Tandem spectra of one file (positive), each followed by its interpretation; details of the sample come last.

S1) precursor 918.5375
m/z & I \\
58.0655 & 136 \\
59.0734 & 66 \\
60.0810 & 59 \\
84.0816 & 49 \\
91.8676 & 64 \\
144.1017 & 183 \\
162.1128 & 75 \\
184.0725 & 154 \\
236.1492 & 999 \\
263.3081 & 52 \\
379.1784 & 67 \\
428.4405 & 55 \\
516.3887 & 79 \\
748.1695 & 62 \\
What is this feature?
Fragments with one fitting formula: 162.1128 C7H16NO3+, 144.1017 C7H14NO2+, 60.0810 C3H10N+, 58.0655 C3H8N+. Retention 481 s.

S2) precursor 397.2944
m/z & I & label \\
55.0547 & 375 & C4H7+ \\
57.0703 & 825 & C4H9+ \\
67.0546 & 468 & C5H7+ \\
69.0702 & 932 & C5H9+ \\
71.0858 & 569 & C5H11+ \\
81.0700 & 844 & C6H9+ \\
83.0856 & 807 & C6H11+ \\
85.1012 & 367 & C6H13+ \\
93.0699 & 489 & C7H9+ \\
95.0855 & 951 & C7H11+ \\
97.1011 & 753 & C7H13+ \\
105.0697 & 466 & C8H9+ \\
107.0855 & 413 & C8H11+ \\
109.1011 & 598 & C8H13+ \\
111.1169 & 387 & C8H15+ \\
119.0855 & 793 & C9H11+ \\
121.1011 & 506 &  \\
123.1169 & 305 &  \\
133.1010 & 999 &  \\
147.1167 & 698 &  \\
151.0752 & 379 & C9H11O2+ \\
161.1322 & 315 &  \\
165.0908 & 576 & C10H13O2+ \\
175.1479 & 328 & C13H19+ \\
179.1069 & 303 & C11H15O2+ \\
273.2578 & 833 & C20H33+ \\
319.2632 & 500 & C21H35O2+ \\
397.2915 & 441 & C23H41O5+ precursor \\
Annotation?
Best ion formula, uncertain: C23H41O5+. Retention 486 s.

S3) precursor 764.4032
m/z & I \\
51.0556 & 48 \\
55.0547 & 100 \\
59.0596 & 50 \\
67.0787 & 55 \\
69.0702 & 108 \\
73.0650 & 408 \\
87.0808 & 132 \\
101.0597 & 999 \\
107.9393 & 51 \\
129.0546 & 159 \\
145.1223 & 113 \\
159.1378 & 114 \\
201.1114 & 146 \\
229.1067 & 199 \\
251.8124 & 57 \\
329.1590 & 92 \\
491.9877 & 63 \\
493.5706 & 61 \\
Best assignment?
Fragments with one fitting formula: 159.1378 C9H19O2+, 145.1223 C8H17O2+, 129.0546 C6H9O3+, 101.0597 C5H9O2+, 87.0808 C5H11O+, 73.0650 C4H9O+, 69.0702 C5H9+. Retention 489 s.

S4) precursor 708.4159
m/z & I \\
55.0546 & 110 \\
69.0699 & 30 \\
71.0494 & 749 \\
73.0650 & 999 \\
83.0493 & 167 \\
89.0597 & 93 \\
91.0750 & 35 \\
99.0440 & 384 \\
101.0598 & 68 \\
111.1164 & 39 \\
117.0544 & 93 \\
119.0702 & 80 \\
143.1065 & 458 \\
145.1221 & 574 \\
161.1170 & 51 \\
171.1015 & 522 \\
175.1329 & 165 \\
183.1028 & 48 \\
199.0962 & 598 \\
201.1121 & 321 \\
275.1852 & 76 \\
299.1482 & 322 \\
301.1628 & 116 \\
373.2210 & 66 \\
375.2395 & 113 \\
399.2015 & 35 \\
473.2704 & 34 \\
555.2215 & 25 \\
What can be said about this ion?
Ranked ion formulas (unconfirmed): C34H62NO14+ 0.69. If right, neutral C34H58O14, [M+NH4]+. Assuming C34H62NO14+: fragments: 373.2210 C19H33O7+, 299.1482 C15H23O6+, 275.1852 C14H27O5+, 201.1121 C10H17O4+, 199.0962 C10H15O4+, 175.1329 C9H19O3+, 171.1015 C9H15O3+, 145.1221 C8H17O2+, 143.1065 C8H15O2+, 119.0702 C5H11O3+, 117.0544 C5H9O3+, 101.0598 C5H9O2+, 99.0440 C5H7O2+, 89.0597 C4H9O2+, 83.0493 C5H7O+, 73.0650 C4H9O+, 71.0494 C4H7O+, 55.0546 C4H7+. Retention 490 s.

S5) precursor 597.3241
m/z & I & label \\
53.9739 & 9 &  \\
82.0282 & 9 &  \\
107.9210 & 12 &  \\
141.0522 & 14 &  \\
223.0950 & 14 &  \\
241.1047 & 81 & C10H18NaO5+ \\
279.1575 & 19 & C14H24NaO4+ \\
323.1457 & 39 & C15H24NaO6+ \\
341.1569 & 349 & C15H26NaO7+ \\
341.1983 & 18 &  \\
365.4027 & 12 &  \\
379.2073 & 52 &  \\
441.2094 & 175 & C20H34NaO9+ \\
479.2607 & 17 & C24H40NaO8+ \\
497.2707 & 124 & C24H42NaO9+ \\
541.2610 & 45 & C25H42NaO11+ \\
597.3240 & 999 & C29H50NaO11+ precursor \\
What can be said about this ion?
Best ion formula, uncertain: C29H50NaO11+. Retention 494 s.

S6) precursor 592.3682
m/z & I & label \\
55.0547 & 70 & C4H7+ \\
57.0703 & 21 &  \\
73.0650 & 999 & C4H9O+ \\
83.0491 & 26 &  \\
91.0753 & 51 & C4H11O2+ \\
119.0701 & 169 & C5H11O3+ \\
145.1221 & 451 & C8H17O2+ \\
173.1170 & 12 &  \\
175.1326 & 279 & C9H19O3+ \\
201.1118 & 197 & C10H17O4+ \\
275.1850 & 65 & C14H27O5+ \\
301.1641 & 59 & C15H25O6+ \\
375.2373 & 29 &  \\
Identity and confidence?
Best ion formula, uncertain: C29H54NO11+. Retention 495 s.

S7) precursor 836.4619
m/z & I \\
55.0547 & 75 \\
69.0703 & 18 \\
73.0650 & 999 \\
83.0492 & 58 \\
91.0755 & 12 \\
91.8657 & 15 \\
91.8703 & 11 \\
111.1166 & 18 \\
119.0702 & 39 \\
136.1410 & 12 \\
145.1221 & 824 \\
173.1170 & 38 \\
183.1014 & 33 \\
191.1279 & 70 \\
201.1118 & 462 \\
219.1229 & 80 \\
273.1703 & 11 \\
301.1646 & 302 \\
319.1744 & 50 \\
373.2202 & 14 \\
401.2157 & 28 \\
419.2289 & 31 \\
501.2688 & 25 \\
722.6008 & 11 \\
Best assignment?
Fragments with one fitting formula: 145.1221 C8H17O2+, 83.0492 C5H7O+, 73.0650 C4H9O+, 55.0547 C4H7+. Retention 496 s.

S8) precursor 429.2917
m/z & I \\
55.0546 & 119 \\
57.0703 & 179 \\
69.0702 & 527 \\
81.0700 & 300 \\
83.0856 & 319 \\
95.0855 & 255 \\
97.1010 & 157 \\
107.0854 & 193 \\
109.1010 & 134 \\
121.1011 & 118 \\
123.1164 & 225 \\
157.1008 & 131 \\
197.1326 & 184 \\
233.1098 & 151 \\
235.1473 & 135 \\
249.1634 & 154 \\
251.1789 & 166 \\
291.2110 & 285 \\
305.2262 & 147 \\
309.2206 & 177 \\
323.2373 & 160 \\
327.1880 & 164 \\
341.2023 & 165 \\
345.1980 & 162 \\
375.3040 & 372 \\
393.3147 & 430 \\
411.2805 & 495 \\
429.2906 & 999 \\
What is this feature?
Ranked ion formulas (unconfirmed): C28H42ClO+ 0.49. Neutral losses: H2O to 411.2805, HCl to 393.3147. Fragments with one fitting formula: 157.1008 C12H13+, 109.1010 C8H13+, 107.0854 C8H11+, 97.1010 C7H13+, 95.0855 C7H11+, 83.0856 C6H11+, 81.0700 C6H9+, 69.0702 C5H9+, 57.0703 C4H9+, 55.0546 C4H7+. Retention 506 s.

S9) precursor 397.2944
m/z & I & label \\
57.0703 & 224 & C4H9+ \\
67.0545 & 231 & C5H7+ \\
69.0701 & 373 & C5H9+ \\
81.0699 & 597 & C6H9+ \\
83.0856 & 366 & C6H11+ \\
91.0541 & 161 & C7H7+ \\
93.0697 & 167 & C7H9+ \\
95.0854 & 590 & C7H11+ \\
97.1011 & 361 & C7H13+ \\
105.0698 & 240 & C8H9+ \\
107.0854 & 179 & C8H11+ \\
109.1011 & 384 & C8H13+ \\
111.1165 & 158 & C8H15+ \\
119.0854 & 471 & C9H11+ \\
121.1011 & 227 &  \\
123.1166 & 212 &  \\
133.1010 & 504 &  \\
147.1167 & 299 &  \\
161.1322 & 233 &  \\
165.0909 & 165 & C10H13O2+ \\
175.1477 & 158 & C13H19+ \\
179.1066 & 147 & C11H15O2+ \\
221.2263 & 161 & C16H29+ \\
231.2103 & 197 & C17H27+ \\
245.2260 & 999 & C18H29+ \\
263.2367 & 391 & C18H31O+ \\
273.2211 & 144 &  \\
291.2319 & 258 & C19H31O2+ \\
What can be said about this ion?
Best ion formula, uncertain: C23H41O5+. Retention 510 s.

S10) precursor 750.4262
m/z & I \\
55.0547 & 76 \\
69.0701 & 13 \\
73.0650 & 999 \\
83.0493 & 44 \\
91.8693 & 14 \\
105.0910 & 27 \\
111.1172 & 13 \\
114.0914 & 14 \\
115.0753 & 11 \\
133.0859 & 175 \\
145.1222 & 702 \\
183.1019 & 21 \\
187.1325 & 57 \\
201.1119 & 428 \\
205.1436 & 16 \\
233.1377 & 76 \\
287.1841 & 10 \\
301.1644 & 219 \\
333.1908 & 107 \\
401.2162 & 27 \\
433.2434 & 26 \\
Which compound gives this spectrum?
Ranked ion formulas (unconfirmed): C36H64NO15+ 0.62. If right, neutral C36H60O15, [M+NH4]+. Assuming C36H64NO15+: assigned ions: 333.1908 C16H29O7+, 301.1644 C15H25O6+, 233.1377 C11H21O5+, 201.1119 C10H17O4+, 187.1325 C10H19O3+, 145.1222 C8H17O2+, 83.0493 C5H7O+, 73.0650 C4H9O+, 55.0547 C4H7+. Retention 511 s.

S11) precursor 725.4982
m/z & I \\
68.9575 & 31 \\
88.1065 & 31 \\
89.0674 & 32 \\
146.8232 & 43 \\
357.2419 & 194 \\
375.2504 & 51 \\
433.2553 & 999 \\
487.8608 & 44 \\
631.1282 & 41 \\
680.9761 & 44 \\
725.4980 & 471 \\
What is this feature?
Best ion formula, uncertain: C44H69O8+. This ion alone may not settle the call. Retention 518 s.

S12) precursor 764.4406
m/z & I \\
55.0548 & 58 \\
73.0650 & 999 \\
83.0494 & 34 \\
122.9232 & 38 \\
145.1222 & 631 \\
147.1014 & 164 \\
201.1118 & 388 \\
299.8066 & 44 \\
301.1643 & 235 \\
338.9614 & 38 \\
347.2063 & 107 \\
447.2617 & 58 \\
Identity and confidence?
Fragments with one fitting formula: 147.1014 C7H15O3+, 145.1222 C8H17O2+, 73.0650 C4H9O+. Retention 523 s.

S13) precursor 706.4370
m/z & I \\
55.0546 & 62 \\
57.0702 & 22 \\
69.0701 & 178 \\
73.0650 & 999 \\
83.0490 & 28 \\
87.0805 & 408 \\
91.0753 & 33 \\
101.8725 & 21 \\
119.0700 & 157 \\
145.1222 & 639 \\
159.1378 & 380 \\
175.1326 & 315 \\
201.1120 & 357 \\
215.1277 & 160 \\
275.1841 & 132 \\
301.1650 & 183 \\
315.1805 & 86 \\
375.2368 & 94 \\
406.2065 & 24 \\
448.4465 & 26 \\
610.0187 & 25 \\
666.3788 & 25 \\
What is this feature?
Ranked ion formulas (unconfirmed): C35H64NO13+ 0.78. If right, neutral C35H60O13, [M+NH4]+. Assuming C35H64NO13+: main product ions: 375.2368 C19H35O7+, 315.1805 C16H27O6+, 301.1650 C15H25O6+, 215.1277 C11H19O4+, 201.1120 C10H17O4+, 175.1326 C9H19O3+, 159.1378 C9H19O2+, 145.1222 C8H17O2+, 119.0700 C5H11O3+, 87.0805 C5H11O+, 73.0650 C4H9O+, 69.0701 C5H9+, 55.0546 C4H7+. Retention 533 s.

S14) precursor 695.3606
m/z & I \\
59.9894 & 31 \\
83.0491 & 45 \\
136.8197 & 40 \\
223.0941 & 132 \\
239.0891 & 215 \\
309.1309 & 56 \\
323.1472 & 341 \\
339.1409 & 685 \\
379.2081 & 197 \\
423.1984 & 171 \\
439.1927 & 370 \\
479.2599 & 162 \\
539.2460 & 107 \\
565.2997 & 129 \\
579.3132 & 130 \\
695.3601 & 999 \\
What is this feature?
Ranked ion formulas (unconfirmed): C34H56NaO13+ 0.56. If right, neutral C34H56O13, [M+Na]+. Assuming C34H56NaO13+: assigned ions: 579.3132 C29H48NaO10+, 539.2460 C25H40NaO11+, 479.2599 C24H40NaO8+, 439.1927 C20H32NaO9+, 423.1984 C20H32NaO8+, 379.2081 C19H32NaO6+, 339.1409 C15H24NaO7+, 323.1472 C15H24NaO6+, 309.1309 C14H22NaO6+, 239.0891 C10H16NaO5+, 223.0941 C10H16NaO4+, 83.0491 C5H7O+. Retention 537 s.

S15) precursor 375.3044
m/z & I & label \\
69.0700 & 206 & C5H9+ \\
71.9015 & 54 &  \\
106.0222 & 62 &  \\
174.1670 & 65 &  \\
223.1483 & 79 & C17H19+ \\
237.0107 & 72 &  \\
249.1632 & 224 & C19H21+ \\
250.1703 & 89 &  \\
252.2449 & 62 &  \\
375.3041 & 999 & C28H39+ precursor \\
Annotation?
Best ion formula, uncertain: C28H39+. Retention 538 s.

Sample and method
Source given for the study: environmental samples
Mass spectrometer: Q Exactive
Study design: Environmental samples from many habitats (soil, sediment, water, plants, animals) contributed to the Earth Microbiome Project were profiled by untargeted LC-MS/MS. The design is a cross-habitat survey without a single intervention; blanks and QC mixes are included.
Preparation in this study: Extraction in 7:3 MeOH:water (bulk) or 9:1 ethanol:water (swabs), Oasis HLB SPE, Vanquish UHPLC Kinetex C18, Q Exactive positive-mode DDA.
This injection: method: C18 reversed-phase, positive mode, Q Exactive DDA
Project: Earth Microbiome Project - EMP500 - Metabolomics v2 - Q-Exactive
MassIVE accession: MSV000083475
